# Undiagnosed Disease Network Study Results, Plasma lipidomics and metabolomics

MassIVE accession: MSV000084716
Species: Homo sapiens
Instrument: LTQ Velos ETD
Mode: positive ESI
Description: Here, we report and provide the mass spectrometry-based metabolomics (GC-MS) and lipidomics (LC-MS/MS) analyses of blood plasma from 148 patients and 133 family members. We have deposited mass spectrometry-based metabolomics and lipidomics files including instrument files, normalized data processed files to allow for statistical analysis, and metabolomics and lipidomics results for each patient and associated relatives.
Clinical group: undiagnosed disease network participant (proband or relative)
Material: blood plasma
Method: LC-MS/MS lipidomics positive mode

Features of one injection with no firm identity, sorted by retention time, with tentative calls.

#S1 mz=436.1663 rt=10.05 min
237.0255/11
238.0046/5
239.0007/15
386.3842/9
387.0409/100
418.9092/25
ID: Ion formula probably C24H23FN3O4+. This scan alone may not settle the call. Much of the strong signal is not assigned to this ion.

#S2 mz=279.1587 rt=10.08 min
149.0233/100 C8H5O3+
ID: Tentatively Dibutyl phthalate, CCCCOC(=O)c1ccccc1C(=O)OCCCC or a related isomer (C16H22O4, [M+H]+). Likely class: Benzene and substituted derivatives. Confidence 0.52.
Ranked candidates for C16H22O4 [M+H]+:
  Dibutyl phthalate, CCCCOC(=O)c1ccccc1C(=O)OCCCC (0.52)
  Diisobutyl phthalate, CC(C)COC(=O)c1ccccc1C(=O)OCC(C)C (0.07)
  MEHP, CCCCC(CC)COC(=O)c1ccccc1C(=O)O (0.05)
  none of these (0.36)

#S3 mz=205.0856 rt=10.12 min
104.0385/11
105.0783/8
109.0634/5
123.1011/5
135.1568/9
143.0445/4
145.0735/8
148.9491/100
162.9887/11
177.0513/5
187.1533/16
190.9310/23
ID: Ion formula probably C12H13O3+. This scan alone may not settle the call. Much of the strong signal is not assigned to this ion.

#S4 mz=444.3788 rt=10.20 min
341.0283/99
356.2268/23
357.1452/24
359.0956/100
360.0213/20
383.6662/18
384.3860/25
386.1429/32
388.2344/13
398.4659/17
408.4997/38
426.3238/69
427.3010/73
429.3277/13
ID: Likely siloxane background ion. This scan alone may not settle the call. Confidence 0.93.

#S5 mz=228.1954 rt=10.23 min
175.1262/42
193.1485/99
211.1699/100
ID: Ion formula probably C13H26NO2+. This scan alone may not settle the call. Much of the strong signal is not assigned to this ion.

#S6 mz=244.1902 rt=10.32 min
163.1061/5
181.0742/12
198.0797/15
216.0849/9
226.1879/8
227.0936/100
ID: Ion formula C13H26NO3+; adduct and structure open. This scan alone may not settle the call. Much of the strong signal is not assigned to this ion.

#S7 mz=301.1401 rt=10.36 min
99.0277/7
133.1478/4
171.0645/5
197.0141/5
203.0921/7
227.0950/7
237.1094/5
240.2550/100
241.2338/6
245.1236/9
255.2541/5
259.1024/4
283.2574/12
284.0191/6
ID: Ion formula probably C16H22NaO4+. This scan alone may not settle the call.

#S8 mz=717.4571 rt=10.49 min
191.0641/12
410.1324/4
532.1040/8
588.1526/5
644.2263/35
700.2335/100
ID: Ion formula probably C42H61N4O6+. This scan alone may not settle the call. Much of the strong signal is not assigned to this ion.

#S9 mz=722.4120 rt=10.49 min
191.1431/2 C13H19O+
213.1251/15 C13H18NaO+
532.2784/42
722.4134/100 C42H57N3NaO6+ precursor
ID: Tentatively Antioxidant TH-1790, Cc1cc(C(C)(C)C)c(O)c(C)c1Cn1c(=O)n(Cc2c(C)cc(C(C)(C)C)c(O)c2C)c(=O)n(Cc2c(C)cc(C(C)(C)C)c(O)c2C)c1=O (C42H57N3O6, [M+Na]+). Confidence 0.57.
Ranked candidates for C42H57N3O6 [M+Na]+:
  Antioxidant TH-1790, Cc1cc(C(C)(C)C)c(O)c(C)c1Cn1c(=O)n(Cc2c(C)cc(C(C)(C)C)c(O)c2C)c(=O)n(Cc2c(C)cc(C(C)(C)C)c(O)c2C)c1=O (0.57)
  CCc1cc(Cn2c(=O)n(Cc3cc(CC)c(O)c(C(C)(C)C)c3)c(=O)n(Cc3cc(CC)c(O)c(C(C)(C)C)c3)c2=O)cc(C(C)(C)C)c1O (0.04)
  CC(C)c1cc(Cn2c(=O)n(Cc3cc(C(C)C)c(O)c(C(C)C)c3)c(=O)n(Cc3cc(C(C)C)c(O)c(C(C)C)c3)c2=O)cc(C(C)C)c1O (0.04)
  none of these (0.35)

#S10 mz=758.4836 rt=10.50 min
184.0732/24 C9H12O4+•
575.4273/100 C33H57N3O5+•
699.4205/54
699.9167/4
ID: Ion formula probably C44H64N5O6+. Another ion of the same compound would help confirm this. Confidence 0.75.

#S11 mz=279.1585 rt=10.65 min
149.0233/100 C8H5O3+
ID: Tentatively Dibutyl phthalate, CCCCOC(=O)c1ccccc1C(=O)OCCCC or a related isomer (C16H22O4, [M+H]+). Confidence 0.52.
Ranked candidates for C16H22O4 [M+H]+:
  Dibutyl phthalate, CCCCOC(=O)c1ccccc1C(=O)OCCCC (0.52)
  Diisobutyl phthalate, CC(C)COC(=O)c1ccccc1C(=O)OCC(C)C (0.07)
  MEHP, CCCCC(CC)COC(=O)c1ccccc1C(=O)O (0.05)
  none of these (0.36)

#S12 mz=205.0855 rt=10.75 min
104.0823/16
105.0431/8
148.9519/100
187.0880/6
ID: Ion formula probably C12H13O3+. This scan alone may not settle the call. Much of the strong signal is not assigned to this ion.

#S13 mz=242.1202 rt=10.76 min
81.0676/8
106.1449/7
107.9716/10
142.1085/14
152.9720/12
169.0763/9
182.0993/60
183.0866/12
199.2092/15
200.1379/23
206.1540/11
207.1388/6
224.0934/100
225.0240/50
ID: Ion formula probably C12H20NO2S+. This scan alone may not settle the call. Much of the strong signal is not assigned to this ion.

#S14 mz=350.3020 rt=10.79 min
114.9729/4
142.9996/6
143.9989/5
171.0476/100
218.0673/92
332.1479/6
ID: Ion formula C20H41NNaO2+; adduct and structure open. Another ion of the same compound would help confirm this. Much of the strong signal is not assigned to this ion.

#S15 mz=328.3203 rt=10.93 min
95.0853/10 C7H11+
97.1012/4 C7H13+
109.1011/9 C8H13+
123.1167/5 C9H15+
215.0704/12
216.0735/4
226.8859/7
267.2685/6 C18H35O+
310.3104/28 C20H40NO+
311.2945/85 C20H39O2+
328.3211/100 C20H42NO2+ precursor
ID: Tentatively NAE 18:0, CCCCCCCCCCCCCCCCCC(=O)NCCO or a related isomer (C20H41NO2, [M+H]+). Confidence 0.70.
Ranked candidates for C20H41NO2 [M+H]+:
  NAE 18:0, CCCCCCCCCCCCCCCCCC(=O)NCCO (0.70)
  none of these (0.30)

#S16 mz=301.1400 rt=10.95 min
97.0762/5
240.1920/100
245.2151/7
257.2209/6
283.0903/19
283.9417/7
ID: Ion formula probably C16H22NaO4+. This scan alone may not settle the call.

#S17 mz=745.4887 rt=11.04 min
203.0308/9
219.0672/100 C13H7N4+
575.4413/5 C34H59N2O5+
657.3427/5
660.3596/11
672.1476/7
685.5179/9
687.2310/9
727.3546/16
728.3480/32
ID: Ion formula probably C44H65N4O6+. Another ion of the same compound would help confirm this. Confidence 0.65.

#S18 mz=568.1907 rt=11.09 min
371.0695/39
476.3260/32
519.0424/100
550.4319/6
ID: Likely siloxane background ion. This scan alone may not settle the call. Confidence 0.93.

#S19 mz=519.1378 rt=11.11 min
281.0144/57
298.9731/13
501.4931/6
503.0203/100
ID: Likely siloxane background ion. This scan alone may not settle the call. Confidence 0.93.

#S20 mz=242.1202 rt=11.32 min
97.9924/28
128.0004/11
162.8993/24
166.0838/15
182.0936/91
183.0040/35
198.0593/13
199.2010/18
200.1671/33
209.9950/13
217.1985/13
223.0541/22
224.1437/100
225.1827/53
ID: Not annotated.

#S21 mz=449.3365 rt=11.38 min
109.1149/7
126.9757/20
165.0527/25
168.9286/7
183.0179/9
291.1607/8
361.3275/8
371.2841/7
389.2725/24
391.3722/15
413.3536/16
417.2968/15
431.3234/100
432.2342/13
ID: Ion formula probably C26H45N2O4+. This scan alone may not settle the call.

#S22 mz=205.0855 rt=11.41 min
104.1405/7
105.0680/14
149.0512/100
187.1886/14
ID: Ion formula probably C12H13O3+. This scan alone may not settle the call. Much of the strong signal is not assigned to this ion.

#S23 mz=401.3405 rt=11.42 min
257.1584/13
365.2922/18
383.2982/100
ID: Ion formula C27H45O2+; adduct and structure open. This scan alone may not settle the call. Much of the strong signal is not assigned to this ion.

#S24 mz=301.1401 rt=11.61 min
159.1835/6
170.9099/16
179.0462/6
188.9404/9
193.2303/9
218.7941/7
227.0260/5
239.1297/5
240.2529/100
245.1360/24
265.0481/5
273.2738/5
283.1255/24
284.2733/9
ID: Ion formula probably C16H22NaO4+. This scan alone may not settle the call.

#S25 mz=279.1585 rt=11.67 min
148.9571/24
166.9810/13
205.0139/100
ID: Ion formula C16H23O4+; adduct and structure open. This scan alone may not settle the call. Much of the strong signal is not assigned to this ion.

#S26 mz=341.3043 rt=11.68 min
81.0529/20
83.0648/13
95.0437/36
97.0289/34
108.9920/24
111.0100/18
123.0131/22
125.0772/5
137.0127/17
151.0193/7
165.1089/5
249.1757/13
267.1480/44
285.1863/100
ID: Ion formula C21H41O3+; adduct and structure open. This scan alone may not settle the call. Much of the strong signal is not assigned to this ion.

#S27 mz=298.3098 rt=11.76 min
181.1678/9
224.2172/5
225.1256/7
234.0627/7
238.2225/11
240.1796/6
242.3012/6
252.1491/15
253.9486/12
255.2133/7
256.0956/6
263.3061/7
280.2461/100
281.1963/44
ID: Ion formula probably C19H40NO+. Much of the strong signal is not assigned to this ion.

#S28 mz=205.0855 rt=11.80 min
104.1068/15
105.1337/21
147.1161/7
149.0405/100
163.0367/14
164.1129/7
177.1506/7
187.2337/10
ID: Ion formula probably C12H13O3+. This scan alone may not settle the call. Much of the strong signal is not assigned to this ion.

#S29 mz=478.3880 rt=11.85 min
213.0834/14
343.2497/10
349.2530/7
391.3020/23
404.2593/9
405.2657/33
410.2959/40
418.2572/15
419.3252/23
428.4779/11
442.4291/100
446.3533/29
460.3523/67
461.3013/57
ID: Ion formula probably C29H52NO4+. Much of the strong signal is not assigned to this ion.
